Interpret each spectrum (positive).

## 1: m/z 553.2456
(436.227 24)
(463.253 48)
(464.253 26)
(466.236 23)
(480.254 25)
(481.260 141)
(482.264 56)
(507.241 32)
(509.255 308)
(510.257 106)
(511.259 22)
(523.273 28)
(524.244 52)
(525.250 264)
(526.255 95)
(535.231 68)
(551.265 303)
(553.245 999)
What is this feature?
Likely formula C32H32N4O5 ([M+H]+, ion C32H33N4O5+). Confidence 0.78. Retention 456 s.
Assigned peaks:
553.245: C32H33N4O5+ (precursor)
525.250: C31H33N4O4+ (loss of CO)
524.244: C31H32N4O4+•
509.255: C31H33N4O3+ (loss of CO2)
507.241: C31H31N4O3+ (loss of CH2O2)
481.260: C30H33N4O2+ (loss of C2O3)
436.227: C30H30NO2+

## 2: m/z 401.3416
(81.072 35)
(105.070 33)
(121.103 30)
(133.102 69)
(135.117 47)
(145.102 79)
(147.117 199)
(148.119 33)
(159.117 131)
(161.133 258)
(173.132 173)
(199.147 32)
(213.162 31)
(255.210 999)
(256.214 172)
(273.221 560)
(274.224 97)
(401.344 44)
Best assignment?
Likely formula C27H44O2 ([M+H]+, ion C27H45O2+). Class: Steroids and steroid derivatives. Confidence 0.77. Retention 464 s.
Assigned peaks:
401.344: C27H45O2+ (precursor)
273.221: C19H29O+
255.210: C19H27+
173.132: C13H17+
161.133: C12H17+
159.117: C12H15+
147.117: C11H15+
145.102: C11H13+
135.117: C10H15+
133.102: C10H13+
Structure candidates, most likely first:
C=C(C)CCC1OC2CC3C4CCC5CC(O)CCC5(C)C4CCC3(C)C2C1C as [M+H]+ (28%)
CC(CO)CCC1OC2CC3C4CCC5CC(O)CCC5(C)C4CCC3(C)C2C1C as [M+H-H2O]+ (6%)
CC(CO)CCC1OC2CC3C4CC=C5CCCCC5(C)C4CCC3(C)C2C1C as [M+H]+ (5%)
Sapogenins, CC1CCC2(OC1)OC1CC3C4CCC5CCCCC5(C)C4CCC3(C)C1C2C as [M+H]+ (4%)
not listed (57%)

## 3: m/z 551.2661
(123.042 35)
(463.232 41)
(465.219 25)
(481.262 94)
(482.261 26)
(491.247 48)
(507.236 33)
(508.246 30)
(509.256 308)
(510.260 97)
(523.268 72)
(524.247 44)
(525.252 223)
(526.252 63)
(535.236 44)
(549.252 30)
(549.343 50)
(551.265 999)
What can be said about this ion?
Tentative composition C33H35N4O4+. This scan alone may not settle the call. Retention 455 s.

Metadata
Sample origin: Ceratotherium simum simum
Instrument: maXis
Preparation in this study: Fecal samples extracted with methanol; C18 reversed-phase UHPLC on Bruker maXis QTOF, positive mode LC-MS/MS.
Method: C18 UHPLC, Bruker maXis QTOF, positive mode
Extract: methanol
Material: feces
Project: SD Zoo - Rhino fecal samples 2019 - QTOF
